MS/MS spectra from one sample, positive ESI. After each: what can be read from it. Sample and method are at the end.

{"SpectrumId": "S1", "PrecursorMz": 479.4795, "Charge": "1+", "ms2": [[95.085,17,"C7H11+"],[97.101,14,"C7H13+"],[103.075,3,"C5H11O2+"],[109.101,14,"C8H13+"],[111.117,8,"C8H15+"],[123.116,11,"C9H15+"],[125.132,3,"C9H17+"],[135.116,5,"C10H15+"],[137.132,5,"C10H17+"],[139.111,4,"C9H15O+"],[149.132,4,"C11H17+"],[153.127,5,"C10H17O+"],[163.148,3,"C12H19+"],[167.142,4,"C11H19O+"],[405.408,3,"C28H53O+ (loss of C4H10O)"],[423.208,3],[425.434,50,"C28H57O2+ (loss of C4H6)"],[479.480,100,"precursor"]]}
Assignment: Ion formula probably C32H63O2+. Retention time: 3939 s.

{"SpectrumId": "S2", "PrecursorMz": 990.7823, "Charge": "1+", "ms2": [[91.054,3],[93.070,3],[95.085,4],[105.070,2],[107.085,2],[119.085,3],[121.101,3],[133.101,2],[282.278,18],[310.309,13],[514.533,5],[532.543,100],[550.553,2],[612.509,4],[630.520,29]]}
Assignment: Ion formula probably C59H109NO8P+. Much of the strong signal is not assigned to this ion. Retention time: 3943 s.

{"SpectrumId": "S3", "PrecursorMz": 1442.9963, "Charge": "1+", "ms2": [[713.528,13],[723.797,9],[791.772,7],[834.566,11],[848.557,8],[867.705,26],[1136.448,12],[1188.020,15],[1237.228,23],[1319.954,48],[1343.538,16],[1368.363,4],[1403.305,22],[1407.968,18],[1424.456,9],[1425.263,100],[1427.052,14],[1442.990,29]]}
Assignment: Ion formula probably C79H146NO17P2+. A better scan would help confirm this. Much of the strong signal is not assigned to this ion. Retention time: 3944 s.

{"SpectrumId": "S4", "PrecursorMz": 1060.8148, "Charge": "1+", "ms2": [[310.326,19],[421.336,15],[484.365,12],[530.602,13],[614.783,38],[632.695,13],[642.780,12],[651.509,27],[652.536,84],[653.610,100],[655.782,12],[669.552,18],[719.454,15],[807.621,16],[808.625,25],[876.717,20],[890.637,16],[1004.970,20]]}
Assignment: Ion formula probably C63H113NO9P+. What was isolated is the M+2 isotope of that ion. Retention time: 3948 s.

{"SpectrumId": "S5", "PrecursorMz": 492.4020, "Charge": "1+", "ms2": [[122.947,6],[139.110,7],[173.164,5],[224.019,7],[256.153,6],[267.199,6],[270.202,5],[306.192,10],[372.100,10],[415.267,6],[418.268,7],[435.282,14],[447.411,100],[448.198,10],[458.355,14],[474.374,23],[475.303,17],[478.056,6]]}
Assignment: Ion formula probably C30H54NO4+. A better scan would help confirm this. Retention time: 3949 s.

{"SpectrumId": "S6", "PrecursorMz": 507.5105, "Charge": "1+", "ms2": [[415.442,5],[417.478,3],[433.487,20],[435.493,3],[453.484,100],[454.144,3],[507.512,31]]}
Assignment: Ion formula probably C34H67O2+. A better scan would help confirm this. Retention time: 3951 s.

{"SpectrumId": "S7", "PrecursorMz": 453.4639, "Charge": "1+", "ms2": [[95.085,44,"C7H11+"],[97.065,25,"C6H9O+"],[97.101,58,"C7H13+"],[103.075,79,"C5H11O2+"],[107.085,22,"C8H11+"],[109.101,31,"C8H13+"],[111.080,22,"C7H11O+"],[111.117,23,"C8H15+"],[117.091,33,"C6H13O2+"],[121.101,39,"C9H13+"],[125.096,36,"C8H13O+"],[135.116,47,"C10H15+"],[139.111,43,"C9H15O+"],[149.132,46,"C11H17+"],[153.127,33,"C10H17O+"],[163.148,31,"C12H19+"],[167.143,25,"C11H19O+"],[453.465,100,"precursor"]]}
Assignment: Tentatively methyl nonacosanoate, CCCCCCCCCCCCCCCCCCCCCCCCCCCCC(=O)OC or a related isomer (C30H60O2, [M+H]+). Retention time: 3952 s.
Ranked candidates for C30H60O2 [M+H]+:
methyl nonacosanoate, CCCCCCCCCCCCCCCCCCCCCCCCCCCCC(=O)OC (0.37)
ethyl octacosanoate, CCCCCCCCCCCCCCCCCCCCCCCCCCCC(=O)OCC (0.06)
Octyl docosanoate, CCCCCCCCCCCCCCCCCCCCCC(=O)OCCCCCCCC (0.04)
none of these (0.53)

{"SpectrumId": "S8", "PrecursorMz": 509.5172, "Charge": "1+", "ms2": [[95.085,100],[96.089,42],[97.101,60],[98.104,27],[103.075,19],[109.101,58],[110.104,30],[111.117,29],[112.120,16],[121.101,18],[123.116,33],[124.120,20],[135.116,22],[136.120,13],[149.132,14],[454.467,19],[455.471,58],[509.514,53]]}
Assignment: Low-mass fragments fit 149.132 C11H17+, 135.116 C10H15+, 123.116 C9H15+, 121.101 C9H13+, 111.117 C8H15+, 109.101 C8H13+, 103.075 C5H11O2+, 97.101 C7H13+, 95.085 C7H11+. Retention time: 3957 s.

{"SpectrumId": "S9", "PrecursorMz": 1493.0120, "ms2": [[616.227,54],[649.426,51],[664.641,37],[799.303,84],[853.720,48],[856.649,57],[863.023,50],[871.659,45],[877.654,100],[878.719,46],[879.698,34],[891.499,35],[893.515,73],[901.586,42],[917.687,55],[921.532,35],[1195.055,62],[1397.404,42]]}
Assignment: Ion formula probably C83H148NO17P2+. Much of the strong signal is not assigned to this ion. Retention time: 3960 s.

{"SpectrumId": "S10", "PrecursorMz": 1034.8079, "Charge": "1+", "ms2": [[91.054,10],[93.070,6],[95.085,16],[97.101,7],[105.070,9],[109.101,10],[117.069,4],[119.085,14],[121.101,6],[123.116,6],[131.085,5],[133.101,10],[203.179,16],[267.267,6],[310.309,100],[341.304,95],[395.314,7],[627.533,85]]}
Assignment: Low-mass fragments fit 133.101 C10H13+, 131.085 C10H11+, 123.116 C9H15+, 121.101 C9H13+, 119.085 C9H11+, 109.101 C8H13+, 105.070 C8H9+, 97.101 C7H13+, 95.085 C7H11+, 93.070 C7H9+, 91.054 C7H7+. Retention time: 3961 s.

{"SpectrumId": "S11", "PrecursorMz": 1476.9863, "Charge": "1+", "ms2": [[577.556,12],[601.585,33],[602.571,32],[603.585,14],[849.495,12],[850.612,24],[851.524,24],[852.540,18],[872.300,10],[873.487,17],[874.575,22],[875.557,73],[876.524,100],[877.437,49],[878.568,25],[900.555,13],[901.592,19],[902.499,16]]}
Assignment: Ion formula probably C81H146NaO17P2+. What was isolated is the M+1 isotope of that ion. Retention time: 3964 s.

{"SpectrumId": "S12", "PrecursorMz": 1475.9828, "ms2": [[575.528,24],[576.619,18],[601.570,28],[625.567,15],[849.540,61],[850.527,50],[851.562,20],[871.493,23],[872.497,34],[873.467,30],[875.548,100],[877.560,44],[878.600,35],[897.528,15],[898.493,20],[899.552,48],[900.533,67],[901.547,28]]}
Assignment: Ion formula probably C81H146NaO17P2+. A better scan would help confirm this. Much of the strong signal is not assigned to this ion. Retention time: 3973 s.

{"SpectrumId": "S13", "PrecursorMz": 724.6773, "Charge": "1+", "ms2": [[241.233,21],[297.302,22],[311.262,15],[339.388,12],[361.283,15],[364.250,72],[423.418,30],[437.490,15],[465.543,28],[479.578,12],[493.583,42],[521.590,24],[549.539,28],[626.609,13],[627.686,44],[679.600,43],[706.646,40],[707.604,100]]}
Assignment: Ion formula probably C45H90NO5+. Retention time: 3978 s.

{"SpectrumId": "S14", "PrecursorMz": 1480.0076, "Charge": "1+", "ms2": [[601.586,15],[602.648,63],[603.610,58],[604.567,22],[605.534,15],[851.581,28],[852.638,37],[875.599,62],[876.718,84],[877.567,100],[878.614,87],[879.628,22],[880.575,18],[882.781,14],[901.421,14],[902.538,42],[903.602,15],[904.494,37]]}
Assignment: Ion formula probably C81H148NaO17P2+. What was isolated is the M+2 isotope of that ion. Retention time: 3979 s.

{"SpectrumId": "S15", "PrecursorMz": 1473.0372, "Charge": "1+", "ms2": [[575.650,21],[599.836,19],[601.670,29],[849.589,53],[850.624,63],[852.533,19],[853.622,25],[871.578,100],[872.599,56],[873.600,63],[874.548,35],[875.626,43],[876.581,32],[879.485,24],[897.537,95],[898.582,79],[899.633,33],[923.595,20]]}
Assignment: Ion formula probably C81H152NO17P2+. This ion alone may not settle the call. Much of the strong signal is not assigned to this ion. Retention time: 3981 s.

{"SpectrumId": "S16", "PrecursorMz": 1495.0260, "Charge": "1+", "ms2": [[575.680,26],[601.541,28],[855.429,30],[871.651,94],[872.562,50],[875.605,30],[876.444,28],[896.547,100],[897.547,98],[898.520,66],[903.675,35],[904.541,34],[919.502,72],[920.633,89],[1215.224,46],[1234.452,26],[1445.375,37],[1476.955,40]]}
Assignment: Ion formula probably C81H151NNaO17P2+. This ion alone may not settle the call. Much of the strong signal is not assigned to this ion. Retention time: 3982 s.

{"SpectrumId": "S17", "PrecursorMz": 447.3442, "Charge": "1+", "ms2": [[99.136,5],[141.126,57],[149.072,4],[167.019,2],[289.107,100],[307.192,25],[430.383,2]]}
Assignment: Ion formula probably C28H47O4+. Much of the strong signal is not assigned to this ion. Retention time: 3993 s.

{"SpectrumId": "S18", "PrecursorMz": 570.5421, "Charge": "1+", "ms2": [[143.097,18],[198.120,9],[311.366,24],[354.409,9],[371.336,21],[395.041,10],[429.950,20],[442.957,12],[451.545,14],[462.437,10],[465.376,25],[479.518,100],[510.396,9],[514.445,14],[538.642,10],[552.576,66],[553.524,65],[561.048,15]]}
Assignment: Ion formula probably C35H72NO4+. Retention time: 3993 s.

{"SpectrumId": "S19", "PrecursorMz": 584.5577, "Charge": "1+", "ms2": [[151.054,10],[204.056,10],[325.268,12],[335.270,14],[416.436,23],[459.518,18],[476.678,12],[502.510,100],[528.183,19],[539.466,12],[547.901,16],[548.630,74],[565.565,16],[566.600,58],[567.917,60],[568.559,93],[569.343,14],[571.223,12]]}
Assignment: Ion formula probably C36H74NO4+. Retention time: 3995 s.

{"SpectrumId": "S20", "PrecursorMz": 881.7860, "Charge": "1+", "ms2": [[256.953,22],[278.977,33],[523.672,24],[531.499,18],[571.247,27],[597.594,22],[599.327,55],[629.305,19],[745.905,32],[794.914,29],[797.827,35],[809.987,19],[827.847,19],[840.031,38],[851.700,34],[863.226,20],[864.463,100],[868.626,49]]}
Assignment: Ion formula probably C53H105N2O7+. This ion alone may not settle the call. Retention time: 3995 s.

{"SpectrumId": "S21", "PrecursorMz": 282.2775, "Charge": "1+", "ms2": [[95.085,11,"C7H11+"],[97.101,17,"C7H13+"],[100.076,8,"C5H10NO+"],[109.101,10,"C8H13+"],[111.080,6,"C7H11O+"],[111.117,11,"C8H15+"],[114.091,13,"C6H12NO+"],[121.101,9,"C9H13+"],[125.096,6,"C8H13O+"],[128.107,10,"C7H14NO+"],[135.116,14,"C10H15+"],[142.122,7,"C8H16NO+"],[149.132,12,"C11H17+"],[163.148,8],[177.163,6],[247.241,38,"C18H31+ (loss of H2O + NH3)"],[265.252,31,"C18H33O+ (loss of NH3)"],[282.278,100,"precursor"]]}
Assignment: Tentatively the lipid FA 18:1 amide (C18H35NO, [M+H]+). Retention time: 3997 s.

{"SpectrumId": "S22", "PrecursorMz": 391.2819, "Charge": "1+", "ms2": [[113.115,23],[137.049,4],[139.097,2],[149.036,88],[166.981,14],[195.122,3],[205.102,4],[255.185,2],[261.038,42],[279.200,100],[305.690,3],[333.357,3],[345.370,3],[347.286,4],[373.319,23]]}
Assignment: Ion formula probably C24H39O4+. A better scan would help confirm this. Much of the strong signal is not assigned to this ion. Retention time: 3998 s.

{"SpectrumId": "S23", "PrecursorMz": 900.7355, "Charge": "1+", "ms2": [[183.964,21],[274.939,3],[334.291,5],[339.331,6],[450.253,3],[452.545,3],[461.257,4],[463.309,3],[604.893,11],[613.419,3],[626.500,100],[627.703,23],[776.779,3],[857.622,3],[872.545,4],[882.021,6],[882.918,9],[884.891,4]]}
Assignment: Ion formula probably C52H103NO8P+. A better scan would help confirm this. Retention time: 3999 s.

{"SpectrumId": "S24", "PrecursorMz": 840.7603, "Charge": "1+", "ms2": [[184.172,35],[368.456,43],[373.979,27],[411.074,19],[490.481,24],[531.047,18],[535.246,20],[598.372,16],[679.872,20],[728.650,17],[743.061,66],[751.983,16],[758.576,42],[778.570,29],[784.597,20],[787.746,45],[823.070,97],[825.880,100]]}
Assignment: Ion formula probably C51H102NO7+. A better scan would help confirm this. Retention time: 4000 s.

{"SpectrumId": "S25", "PrecursorMz": 1499.0636, "Charge": "1+", "ms2": [[91.054,8,"C7H7+"],[93.069,5,"C7H9+"],[95.086,17,"C7H11+"],[107.085,5,"C8H11+"],[109.100,7,"C8H13+"],[121.100,5,"C9H13+"],[123.116,5,"C9H15+"],[135.117,8,"C10H15+"],[176.993,7],[198.973,10],[256.958,20],[265.251,6],[274.969,100],[278.940,19],[296.952,5],[575.486,5],[1262.846,8,"C67H126NO16P2+"],[1297.528,15]]}
Assignment: Ion formula probably C83H154NO17P2+. A better scan would help confirm this. Retention time: 4000 s.

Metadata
Source: Mus musculus
Instrument: LTQ Orbitrap Velos
Preparation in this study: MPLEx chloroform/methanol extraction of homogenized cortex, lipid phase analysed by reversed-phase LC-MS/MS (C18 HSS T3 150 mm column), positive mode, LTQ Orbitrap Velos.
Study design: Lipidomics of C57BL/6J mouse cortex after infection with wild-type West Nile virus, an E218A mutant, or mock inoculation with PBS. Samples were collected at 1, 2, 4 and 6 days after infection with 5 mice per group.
Extract: MPLEx chloroform/methanol, lipid phase
Strain: C57BL/6J
Time: 2 days
Material: brain cortex
Treatment: West Nile virus E218A mutant
Method: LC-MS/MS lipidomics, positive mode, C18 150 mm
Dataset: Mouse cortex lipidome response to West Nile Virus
